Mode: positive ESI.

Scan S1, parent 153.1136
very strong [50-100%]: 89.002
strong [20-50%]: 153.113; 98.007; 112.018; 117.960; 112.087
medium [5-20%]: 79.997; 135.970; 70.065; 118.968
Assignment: The ion is C7H13N4+. This ion alone may not settle the call. Much of the strong signal is not assigned to this ion. Eluted at 19.2 min.

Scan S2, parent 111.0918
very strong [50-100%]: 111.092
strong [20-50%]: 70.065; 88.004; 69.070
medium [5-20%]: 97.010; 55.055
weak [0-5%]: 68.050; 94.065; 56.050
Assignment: Best ion formula, uncertain: C6H11N2+. Confidence 0.59. Eluted at 19.3 min.
Assigned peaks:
  111.092 C6H11N2+ (precursor)
  94.065 C6H8N+ (loss of NH3)
  70.065 C4H8N+ (loss of C2H3N)
  69.070 C5H9+ (loss of CH2N2)
  68.050 C4H6N+ (loss of C2H5N)
  56.050 C3H6N+ (loss of C3H5N)
  55.055 C4H7+ (loss of C2H4N2)

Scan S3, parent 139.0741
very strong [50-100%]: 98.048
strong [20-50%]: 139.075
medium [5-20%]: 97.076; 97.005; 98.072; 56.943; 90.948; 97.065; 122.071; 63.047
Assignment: By mass alone: 122.071 C6H8N3+, 98.072 C4H8N3+, 97.076 C5H9N2+, 97.065 C6H9O+. Eluted at 19.4 min.

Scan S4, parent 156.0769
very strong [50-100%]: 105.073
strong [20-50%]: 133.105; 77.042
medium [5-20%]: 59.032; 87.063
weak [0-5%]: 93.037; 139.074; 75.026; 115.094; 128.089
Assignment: Best ion formula, uncertain: C6H10N3O2+. This ion alone may not settle the call. Much of the strong signal is not assigned to this ion. Eluted at 19.4 min.

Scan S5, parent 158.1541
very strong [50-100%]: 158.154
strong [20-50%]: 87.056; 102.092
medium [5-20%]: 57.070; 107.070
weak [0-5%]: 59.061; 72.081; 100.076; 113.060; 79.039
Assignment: Likely formula C9H19NO ([M+H]+, ion C9H20NO+). Eluted at 19.4 min.

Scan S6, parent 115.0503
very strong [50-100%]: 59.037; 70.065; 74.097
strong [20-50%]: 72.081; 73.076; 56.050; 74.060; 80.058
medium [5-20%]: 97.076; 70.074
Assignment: Best ion formula, uncertain: C4H7N2O2+. Eluted at 19.5 min.

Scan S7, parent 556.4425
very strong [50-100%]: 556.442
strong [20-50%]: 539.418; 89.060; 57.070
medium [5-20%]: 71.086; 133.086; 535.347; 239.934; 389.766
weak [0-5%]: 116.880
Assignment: Best ion formula, uncertain: C28H62NO9+. The call may need more than this one scan. Confidence 0.83. Eluted at 19.5 min.
Assigned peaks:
  556.442 C28H62NO9+ (precursor)
  539.418 C28H59O9+ (loss of NH3)
  133.086 C6H13O3+
  89.060 C4H9O2+
  71.086 C5H11+
  57.070 C4H9+
Chance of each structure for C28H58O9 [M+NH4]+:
  Octaethylene glycol monododecyl ether, CCCCCCCCCCCCOCCOCCOCCOCCOCCOCCOCCOCCO: 0.45
  none of these: 0.55

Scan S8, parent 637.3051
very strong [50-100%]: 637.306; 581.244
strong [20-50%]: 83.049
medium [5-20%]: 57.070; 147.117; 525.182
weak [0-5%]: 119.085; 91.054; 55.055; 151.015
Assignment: Precursor loses C4H8 to 581.244. By mass alone: 147.117 C11H15+, 119.085 C9H11+, 91.054 C7H7+, 83.049 C5H7O+, 57.070 C4H9+, 55.055 C4H7+. Eluted at 19.5 min.

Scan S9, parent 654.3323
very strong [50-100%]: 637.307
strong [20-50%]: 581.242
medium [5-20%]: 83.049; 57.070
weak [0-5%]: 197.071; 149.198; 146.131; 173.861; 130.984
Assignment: Best ion formula, uncertain: C33H54NO8P2+. The call may need more than this one scan. Confidence 0.61. Eluted at 19.5 min.
Assigned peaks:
  637.307 C33H51O8P2+ (loss of NH3)
  83.049 C5H7O+
  57.070 C4H9+
Chance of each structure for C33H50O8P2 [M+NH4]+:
  CC(C)(C)c1ccc(OP2(=O)OCC3(CO2)COP(=O)(Oc2ccc(C(C)(C)C)cc2C(C)(C)C)OC3)c(C(C)(C)C)c1: 0.30
  none of these: 0.70

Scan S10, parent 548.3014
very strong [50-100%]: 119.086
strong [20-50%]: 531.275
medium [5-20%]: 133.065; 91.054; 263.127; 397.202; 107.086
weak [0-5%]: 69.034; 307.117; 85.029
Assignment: Likely formula C33H38O6 ([M+NH4]+, ion C33H42NO6+). Confidence 0.86. Eluted at 19.6 min.
Assigned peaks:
  531.275 C33H39O6+ (loss of NH3)
  397.202 C24H29O5+
  263.127 C15H19O4+
  133.065 C9H9O+
  119.086 C9H11+
  107.086 C8H11+
  91.054 C7H7+

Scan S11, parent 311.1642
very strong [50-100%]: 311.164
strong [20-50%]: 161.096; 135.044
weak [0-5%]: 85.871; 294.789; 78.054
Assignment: [M+H]+ of C20H22O3; best candidate, uncertain: Avobenzone, COc1ccc(C(=O)CC(=O)c2ccc(C(C)(C)C)cc2)cc1. Confidence 0.66. Eluted at 19.6 min.
Assigned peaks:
  311.164 C20H23O3+ (precursor)
  161.096 C11H13O+
  135.044 C8H7O2+
Chance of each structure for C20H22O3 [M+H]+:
  Avobenzone, COc1ccc(C(=O)CC(=O)c2ccc(C(C)(C)C)cc2)cc1: 0.66
  1-(3-tert-butylphenyl)-3-(4-methoxyphenyl)propane-1,3-dione, COc1ccc(C(=O)CC(=O)c2cccc(C(C)(C)C)c2)cc1: 0.04
  none of these: 0.30

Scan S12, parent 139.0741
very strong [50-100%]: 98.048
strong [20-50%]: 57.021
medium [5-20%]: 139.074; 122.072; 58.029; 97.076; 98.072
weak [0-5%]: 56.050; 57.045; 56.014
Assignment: By mass alone: 122.072 C6H8N3+, 98.072 C4H8N3+, 97.076 C5H9N2+. Eluted at 20.1 min.

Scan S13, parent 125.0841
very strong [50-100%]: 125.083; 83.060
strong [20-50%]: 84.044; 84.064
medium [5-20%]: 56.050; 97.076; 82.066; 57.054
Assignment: By mass alone: 97.076 C5H9N2+, 84.044 C4H6NO+, 83.060 C4H7N2+, 82.066 C5H8N+, 56.050 C3H6N+. Possible markers: 84.044 (glutamate or glutamine fragment). Eluted at 20.2 min.

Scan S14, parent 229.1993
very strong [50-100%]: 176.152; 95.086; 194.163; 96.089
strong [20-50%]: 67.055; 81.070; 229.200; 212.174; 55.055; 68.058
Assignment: Precursor loses NH3 to 212.174, H2O + NH3 to 194.163. By mass alone: 55.055 C4H7+. Eluted at 20.3 min.

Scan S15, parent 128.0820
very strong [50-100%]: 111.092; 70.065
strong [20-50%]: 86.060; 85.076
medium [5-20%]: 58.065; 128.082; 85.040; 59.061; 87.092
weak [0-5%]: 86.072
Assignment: Best ion formula, uncertain: C5H10N3O+. Confidence 0.80. Eluted at 20.3 min.
Assigned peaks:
  128.082 C5H10N3O+ (precursor)
  86.072 C3H8N3+ (loss of C2H2O)
  86.060 C4H8NO+ (loss of CH2N2)
  85.076 C4H9N2+ (loss of HNCO)
  85.040 C3H5N2O+ (loss of C2H5N)
  70.065 C4H8N+ (loss of CH2N2O)
  59.061 C2H7N2+ (loss of C3H3NO)
  58.065 C3H8N+ (loss of C2H2N2O)

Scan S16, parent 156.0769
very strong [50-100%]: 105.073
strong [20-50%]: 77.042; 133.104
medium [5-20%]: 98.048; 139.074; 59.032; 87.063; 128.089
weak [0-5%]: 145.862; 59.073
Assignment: Best ion formula, uncertain: C6H10N3O2+. Much of the strong signal is not assigned to this ion. Eluted at 20.3 min.

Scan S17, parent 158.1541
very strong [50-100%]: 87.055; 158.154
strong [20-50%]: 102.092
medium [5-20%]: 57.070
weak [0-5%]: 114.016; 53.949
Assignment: Likely formula C9H19NO ([M+H]+, ion C9H20NO+). Eluted at 20.4 min.

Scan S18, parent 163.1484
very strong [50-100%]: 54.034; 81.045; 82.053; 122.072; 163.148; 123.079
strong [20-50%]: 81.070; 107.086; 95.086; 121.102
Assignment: The ion is C12H19+. Possibly formed in the source. Much of the strong signal is not assigned to this ion. Eluted at 20.5 min.

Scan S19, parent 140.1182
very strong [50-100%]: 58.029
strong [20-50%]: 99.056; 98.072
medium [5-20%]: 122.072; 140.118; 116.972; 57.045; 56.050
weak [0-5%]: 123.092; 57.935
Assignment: Best ion formula, uncertain: C7H14N3+. The call may need more than this one scan. Much of the strong signal is not assigned to this ion. Eluted at 20.5 min.

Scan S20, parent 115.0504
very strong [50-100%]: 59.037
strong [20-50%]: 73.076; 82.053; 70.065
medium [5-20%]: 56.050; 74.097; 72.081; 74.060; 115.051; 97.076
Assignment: Best ion formula, uncertain: C4H7N2O2+. Confidence 0.62. Eluted at 20.6 min.
Assigned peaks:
  115.051 C4H7N2O2+ (precursor)
  56.050 C3H6N+ (loss of CHNO2)

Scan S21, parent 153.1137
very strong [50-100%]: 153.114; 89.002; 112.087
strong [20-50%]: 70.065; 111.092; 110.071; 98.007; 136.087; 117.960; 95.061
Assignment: The ion is C7H13N4+. Confidence 0.97. Eluted at 20.6 min.
Assigned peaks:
  153.114 C7H13N4+ (precursor)
  136.087 C7H10N3+ (loss of NH3)
  112.087 C5H10N3+ (loss of C2H3N)
  111.092 C6H11N2+ (loss of CH2N2)
  110.071 C5H8N3+ (loss of C2H5N)
  95.061 C5H7N2+ (loss of C2H6N2)
  70.065 C4H8N+ (loss of C3H5N3)

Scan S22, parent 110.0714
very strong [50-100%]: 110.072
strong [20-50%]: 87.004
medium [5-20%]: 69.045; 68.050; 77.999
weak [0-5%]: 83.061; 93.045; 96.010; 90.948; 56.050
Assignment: The ion is C5H8N3+. Confidence 1.00. Eluted at 20.7 min.
Assigned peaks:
  110.072 C5H8N3+ (precursor)
  93.045 C5H5N2+ (loss of NH3)
  83.061 C4H7N2+ (loss of HCN)
  69.045 C3H5N2+ (loss of C2H3N)
  68.050 C4H6N+ (loss of CH2N2)
  56.050 C3H6N+ (loss of C2H2N2)

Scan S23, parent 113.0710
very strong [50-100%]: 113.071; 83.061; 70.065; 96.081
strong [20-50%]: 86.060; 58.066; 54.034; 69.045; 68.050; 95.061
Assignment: Likely formula C5H8N2O ([M+H]+, ion C5H9N2O+). Confidence 0.83. Eluted at 20.7 min.
Assigned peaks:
  113.071 C5H9N2O+ (precursor)
  95.061 C5H7N2+ (loss of H2O)
  86.060 C4H8NO+ (loss of HCN)
  83.061 C4H7N2+ (loss of CH2O)
  70.065 C4H8N+ (loss of HNCO)
  69.045 C3H5N2+ (loss of C2H4O)
  68.050 C4H6N+ (loss of CH3NO)
  58.066 C3H8N+ (loss of C2HNO)
  54.034 C3H4N+ (loss of C2H5NO)

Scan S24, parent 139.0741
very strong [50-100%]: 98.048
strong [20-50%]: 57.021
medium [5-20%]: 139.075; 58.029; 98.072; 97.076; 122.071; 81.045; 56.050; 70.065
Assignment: By mass alone: 122.071 C6H8N3+, 98.072 C4H8N3+, 97.076 C5H9N2+, 81.045 C4H5N2+, 70.065 C4H8N+. Eluted at 20.8 min.

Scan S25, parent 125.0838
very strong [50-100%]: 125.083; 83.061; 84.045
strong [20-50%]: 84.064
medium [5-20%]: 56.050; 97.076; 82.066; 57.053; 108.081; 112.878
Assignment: By mass alone: 108.081 C7H10N+, 97.076 C5H9N2+, 84.045 C4H6NO+, 83.061 C4H7N2+, 82.066 C5H8N+, 56.050 C3H6N+. Possible markers: 84.045 (glutamate or glutamine fragment). Eluted at 20.8 min.

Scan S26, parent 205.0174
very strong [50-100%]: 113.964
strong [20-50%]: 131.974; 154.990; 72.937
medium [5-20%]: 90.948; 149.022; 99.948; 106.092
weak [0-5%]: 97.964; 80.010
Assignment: Reads as inorganic or metal-containing ion. Confidence 0.80. Eluted at 20.9 min.

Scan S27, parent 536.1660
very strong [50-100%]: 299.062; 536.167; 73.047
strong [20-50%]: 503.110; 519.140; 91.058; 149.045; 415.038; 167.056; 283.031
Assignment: Precursor loses NH3 to 519.140. By mass alone: 149.045 C5H9O5+. Eluted at 21.1 min.

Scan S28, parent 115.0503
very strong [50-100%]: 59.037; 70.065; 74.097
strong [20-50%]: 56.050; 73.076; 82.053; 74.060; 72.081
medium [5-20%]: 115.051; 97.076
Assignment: Best ion formula, uncertain: C4H7N2O2+. Eluted at 21.1 min.

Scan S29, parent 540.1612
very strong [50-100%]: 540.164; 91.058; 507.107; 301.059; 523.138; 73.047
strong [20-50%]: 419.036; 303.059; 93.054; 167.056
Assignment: By mass alone: 93.054 C3H9O3+. Eluted at 21.1 min.

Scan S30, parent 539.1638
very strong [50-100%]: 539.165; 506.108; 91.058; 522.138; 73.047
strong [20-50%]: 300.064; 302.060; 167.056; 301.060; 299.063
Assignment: Precursor loses NH3 to 522.138. Eluted at 21.2 min.

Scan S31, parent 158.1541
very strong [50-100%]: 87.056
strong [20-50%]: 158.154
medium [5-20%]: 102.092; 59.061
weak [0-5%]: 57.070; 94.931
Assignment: Best ion formula, uncertain: C9H20NO+. Much of the strong signal is not assigned to this ion. Eluted at 21.3 min.

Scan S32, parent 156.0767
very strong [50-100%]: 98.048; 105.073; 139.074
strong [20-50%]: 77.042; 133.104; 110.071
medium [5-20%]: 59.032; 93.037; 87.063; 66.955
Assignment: Best ion formula, uncertain: C6H10N3O2+. This ion alone may not settle the call. Confidence 0.88. Eluted at 21.4 min.
Assigned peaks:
  139.074 C6H9N3O+•
  110.071 C5H8N3+ (loss of CH2O2)

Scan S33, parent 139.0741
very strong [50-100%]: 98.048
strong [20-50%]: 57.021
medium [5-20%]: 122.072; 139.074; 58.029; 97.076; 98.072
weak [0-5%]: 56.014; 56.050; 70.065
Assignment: By mass alone: 122.072 C6H8N3+, 98.072 C4H8N3+, 97.076 C5H9N2+. Eluted at 21.6 min.

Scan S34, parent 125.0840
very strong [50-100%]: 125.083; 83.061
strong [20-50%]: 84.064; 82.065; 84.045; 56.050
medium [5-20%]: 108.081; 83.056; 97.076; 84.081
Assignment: By mass alone: 108.081 C7H10N+, 97.076 C5H9N2+, 84.081 C5H10N+, 84.045 C4H6NO+, 83.061 C4H7N2+, 82.065 C5H8N+, 56.050 C3H6N+. Possible markers: 84.045 (glutamate or glutamine fragment). Eluted at 21.6 min.

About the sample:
The study covers: Eurotium cristatum, Cladosporium tenuissimum, Penicillium sp., Penicillium oxalicum
Method: Q Exactive
Medium: tea-based medium
Treatment: EGCG bioconversion by fungus
Title: 15 fungal isolates bioconversion EGCG
